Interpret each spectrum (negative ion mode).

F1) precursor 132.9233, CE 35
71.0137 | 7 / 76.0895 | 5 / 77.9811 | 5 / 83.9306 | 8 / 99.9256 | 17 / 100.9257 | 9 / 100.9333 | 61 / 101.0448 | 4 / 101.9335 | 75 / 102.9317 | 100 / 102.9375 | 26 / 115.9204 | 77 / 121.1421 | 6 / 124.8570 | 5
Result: Likely inorganic or metal-containing ion. It comes off at 11.3 min.

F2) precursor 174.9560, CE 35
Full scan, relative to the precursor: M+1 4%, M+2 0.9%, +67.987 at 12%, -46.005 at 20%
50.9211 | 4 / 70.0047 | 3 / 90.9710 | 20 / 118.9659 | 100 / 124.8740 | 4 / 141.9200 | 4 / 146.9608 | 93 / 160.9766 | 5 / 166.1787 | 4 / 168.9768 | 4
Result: Reads as calcium adduct ion (CaC3H3O6-). It comes off at 11.3 min.

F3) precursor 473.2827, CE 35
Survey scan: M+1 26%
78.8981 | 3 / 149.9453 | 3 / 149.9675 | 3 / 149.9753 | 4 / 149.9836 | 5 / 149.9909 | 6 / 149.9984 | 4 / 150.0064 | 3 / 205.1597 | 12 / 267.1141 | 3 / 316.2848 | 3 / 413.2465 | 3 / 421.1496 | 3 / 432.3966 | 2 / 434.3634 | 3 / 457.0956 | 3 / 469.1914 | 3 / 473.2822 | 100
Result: Ion formula probably C28H42O4P-. A better scan would help confirm this. It comes off at 11.3 min.

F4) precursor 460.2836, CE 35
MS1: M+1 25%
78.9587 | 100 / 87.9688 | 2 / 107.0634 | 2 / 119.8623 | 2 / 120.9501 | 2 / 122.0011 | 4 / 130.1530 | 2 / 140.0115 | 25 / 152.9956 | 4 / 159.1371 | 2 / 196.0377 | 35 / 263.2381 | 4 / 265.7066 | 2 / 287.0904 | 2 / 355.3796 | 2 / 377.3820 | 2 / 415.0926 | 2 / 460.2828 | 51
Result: A weak lead: LPE O-18:3, C23H44NO6P, [M-H]-. It comes off at 11.3 min.
Fragment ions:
- m/z 78.9587 O3P-
- m/z 140.0115 C2H7NO4P-
- m/z 196.0377 C5H11NO5P-
- m/z 263.2381 C18H31O-
- m/z 460.2828 C23H43NO6P- (precursor)

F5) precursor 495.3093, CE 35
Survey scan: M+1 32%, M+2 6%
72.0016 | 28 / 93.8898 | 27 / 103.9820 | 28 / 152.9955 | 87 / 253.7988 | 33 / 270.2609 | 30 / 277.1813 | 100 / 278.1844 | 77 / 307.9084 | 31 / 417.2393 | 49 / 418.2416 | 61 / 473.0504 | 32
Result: Ion formula probably C24H48O8P-. A better scan would help confirm this. It comes off at 11.3 min.

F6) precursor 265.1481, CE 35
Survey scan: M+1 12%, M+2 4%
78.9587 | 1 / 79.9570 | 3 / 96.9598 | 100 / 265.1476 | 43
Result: C12H25O4S-; most likely C12H26O4S as [M-H]-. No structure assigned. It comes off at 11.3 min.
Fragment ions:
- m/z 96.9598 HO4S-
- m/z 265.1476 C12H25O4S- (precursor)
Possible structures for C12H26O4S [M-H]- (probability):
- Dodecyl sulfate, CCCCCCCCCCCCOS(=O)(=O)O, p=30%
- dodecan-5-yl hydrogen sulfate, CCCCCCCC(CCCC)OS(=O)(=O)O, p=7%
- dodecan-6-yl hydrogen sulfate, CCCCCCC(CCCCC)OS(=O)(=O)O, p=6%
- 7-methylundecyl hydrogen sulfate, CCCCC(C)CCCCCCOS(=O)(=O)O, p=5%
- 2-methylundecyl hydrogen sulfate, CCCCCCCCCC(C)COS(=O)(=O)O, p=4%
- not listed, p=48%

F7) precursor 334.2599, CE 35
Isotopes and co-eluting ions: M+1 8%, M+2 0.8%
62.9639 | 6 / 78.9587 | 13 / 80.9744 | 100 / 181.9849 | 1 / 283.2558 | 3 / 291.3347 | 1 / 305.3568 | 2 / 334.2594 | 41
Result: C18H38O3P-; most likely C18H39O3P as [M-H]-. No structure assigned. What was isolated is the M+1 isotope of that ion. It comes off at 11.3 min.

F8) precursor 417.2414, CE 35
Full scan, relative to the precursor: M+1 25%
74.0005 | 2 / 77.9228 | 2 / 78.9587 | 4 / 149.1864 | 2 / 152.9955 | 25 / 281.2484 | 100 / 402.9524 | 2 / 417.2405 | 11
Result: Tentatively CPA(18:1(9Z)/0:0), CCCCCCCCC=CCCCCCCCC(=O)OCC1COP(=O)(O)O1 or a related isomer (C21H39O6P, [M-H]-). It comes off at 11.3 min.
Fragment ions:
- m/z 78.9587 O3P-
- m/z 152.9955 C3H6O5P-
- m/z 281.2484 C18H33O2-
- m/z 417.2405 C21H38O6P- (precursor)
Possible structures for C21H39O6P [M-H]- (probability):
- CPA(18:1(9Z)/0:0), CCCCCCCCC=CCCCCCCCC(=O)OCC1COP(=O)(O)O1, p=66%
- not listed, p=34%

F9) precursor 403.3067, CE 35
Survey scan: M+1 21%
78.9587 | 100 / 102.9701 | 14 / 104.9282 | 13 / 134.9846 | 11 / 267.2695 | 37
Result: Ion formula probably C22H43O6-. Much of the strong signal is not assigned to this ion. It comes off at 11.3 min.

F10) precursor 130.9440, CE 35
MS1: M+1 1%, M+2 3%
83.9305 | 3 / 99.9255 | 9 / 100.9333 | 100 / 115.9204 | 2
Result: Likely inorganic or metal-containing ion. It comes off at 11.3 min.

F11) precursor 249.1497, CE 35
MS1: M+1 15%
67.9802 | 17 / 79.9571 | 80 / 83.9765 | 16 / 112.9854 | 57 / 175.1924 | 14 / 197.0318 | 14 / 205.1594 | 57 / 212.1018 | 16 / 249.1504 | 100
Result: Ion formula probably C15H21O3-. Much of the strong signal is not assigned to this ion. It comes off at 11.3 min.

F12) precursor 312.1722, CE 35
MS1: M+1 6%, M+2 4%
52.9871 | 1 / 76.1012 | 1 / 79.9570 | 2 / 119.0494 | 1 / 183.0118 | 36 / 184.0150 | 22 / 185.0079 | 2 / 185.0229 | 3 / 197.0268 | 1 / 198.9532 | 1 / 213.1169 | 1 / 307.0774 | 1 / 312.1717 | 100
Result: C17H27O3S-; most likely C17H28O3S as [M-H]-. No structure assigned. What was isolated is the M+1 isotope of that ion. It comes off at 11.3 min.

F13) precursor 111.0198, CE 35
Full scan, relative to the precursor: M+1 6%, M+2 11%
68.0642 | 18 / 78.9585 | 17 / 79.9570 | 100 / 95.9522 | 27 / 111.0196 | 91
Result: Likely inorganic or metal-containing ion. It comes off at 11.3 min.

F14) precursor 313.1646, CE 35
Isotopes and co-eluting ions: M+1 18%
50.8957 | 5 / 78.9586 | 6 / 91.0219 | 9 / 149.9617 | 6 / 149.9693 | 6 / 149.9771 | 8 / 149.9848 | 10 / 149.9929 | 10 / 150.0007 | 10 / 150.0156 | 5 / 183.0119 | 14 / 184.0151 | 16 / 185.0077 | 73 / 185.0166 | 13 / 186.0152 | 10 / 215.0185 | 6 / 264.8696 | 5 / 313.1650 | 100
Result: Ion formula probably C17H27O3S-. What was isolated is the M+2 isotope of that ion. It comes off at 11.3 min.

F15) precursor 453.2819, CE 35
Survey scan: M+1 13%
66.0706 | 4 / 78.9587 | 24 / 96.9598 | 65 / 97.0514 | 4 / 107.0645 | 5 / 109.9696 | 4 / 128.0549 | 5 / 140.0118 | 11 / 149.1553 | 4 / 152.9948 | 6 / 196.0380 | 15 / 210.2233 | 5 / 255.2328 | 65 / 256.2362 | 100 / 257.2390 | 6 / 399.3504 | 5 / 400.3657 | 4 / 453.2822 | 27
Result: The ion is C21H43NO7P-. What was isolated is the M+1 isotope of that ion. It comes off at 11.3 min.

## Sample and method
Source: Homo sapiens
MS platform: Thermo Fusion Tribrid Orbitrap
Run details: clinical group: non-IBD control; treatment: none (non-IBD control); material: colon biopsy; factor: Control; sample source: Biopsy; chromatography: Reversed phase; ACQUITY UPLC CSH C18 (100 x 1 mm, 1.7 um)
Title: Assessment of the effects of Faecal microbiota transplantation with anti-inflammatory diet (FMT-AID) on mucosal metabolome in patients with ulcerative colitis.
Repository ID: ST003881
